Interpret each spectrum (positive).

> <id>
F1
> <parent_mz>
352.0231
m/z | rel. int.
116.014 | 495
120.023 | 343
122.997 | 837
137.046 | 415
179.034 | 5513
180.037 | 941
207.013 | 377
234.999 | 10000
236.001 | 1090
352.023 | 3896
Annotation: Formula candidates: C13H10N3O7S+ 0.34. Elutes at 194 s.

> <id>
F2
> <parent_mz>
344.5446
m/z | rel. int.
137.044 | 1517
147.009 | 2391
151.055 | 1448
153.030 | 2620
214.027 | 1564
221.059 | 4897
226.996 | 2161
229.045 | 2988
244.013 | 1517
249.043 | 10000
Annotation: No annotation. Elutes at 194 s.

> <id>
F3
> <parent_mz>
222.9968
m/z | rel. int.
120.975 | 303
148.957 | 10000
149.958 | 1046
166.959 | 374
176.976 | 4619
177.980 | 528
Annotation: Reads as inorganic or metal-containing ion. Elutes at 218 s.

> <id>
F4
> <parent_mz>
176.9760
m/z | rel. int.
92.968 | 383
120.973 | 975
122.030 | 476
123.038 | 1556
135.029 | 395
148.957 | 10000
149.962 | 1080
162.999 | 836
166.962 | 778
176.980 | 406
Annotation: Reads as inorganic or metal-containing ion. Elutes at 221 s.

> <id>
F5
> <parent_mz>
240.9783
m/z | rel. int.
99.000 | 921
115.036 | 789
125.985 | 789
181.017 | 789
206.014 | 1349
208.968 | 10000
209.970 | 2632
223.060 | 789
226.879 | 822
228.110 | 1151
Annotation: Reads as inorganic or metal-containing ion. A better scan would help confirm this. Elutes at 223 s.

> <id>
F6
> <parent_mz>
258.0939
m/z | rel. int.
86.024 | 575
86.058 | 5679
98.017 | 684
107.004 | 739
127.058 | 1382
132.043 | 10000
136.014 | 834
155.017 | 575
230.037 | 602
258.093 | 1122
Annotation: Fragments with one fitting formula: 86.058 C4H8NO+, 86.024 C3H4NO2+. Elutes at 231 s.

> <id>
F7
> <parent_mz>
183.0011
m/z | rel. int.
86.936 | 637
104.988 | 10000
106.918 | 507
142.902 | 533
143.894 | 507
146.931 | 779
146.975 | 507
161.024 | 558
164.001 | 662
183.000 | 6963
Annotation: Reads as inorganic or metal-containing ion. A better scan would help confirm this. Elutes at 234 s.

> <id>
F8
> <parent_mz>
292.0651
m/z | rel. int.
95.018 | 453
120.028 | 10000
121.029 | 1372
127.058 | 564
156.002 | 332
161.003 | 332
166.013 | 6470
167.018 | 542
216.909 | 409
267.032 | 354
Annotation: Formula candidates: C14H14NO4S+ 0.18. Elutes at 234 s.

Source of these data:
Source given for the study: Escherichia coli
Instrument: maXis 4G
Extract: solid-phase extraction, methanol eluate
Material: culture supernatant
Medium: tryptic soy broth
Data set: AMG Bloom Attack
Keywords: bacteria, cultures, bloom
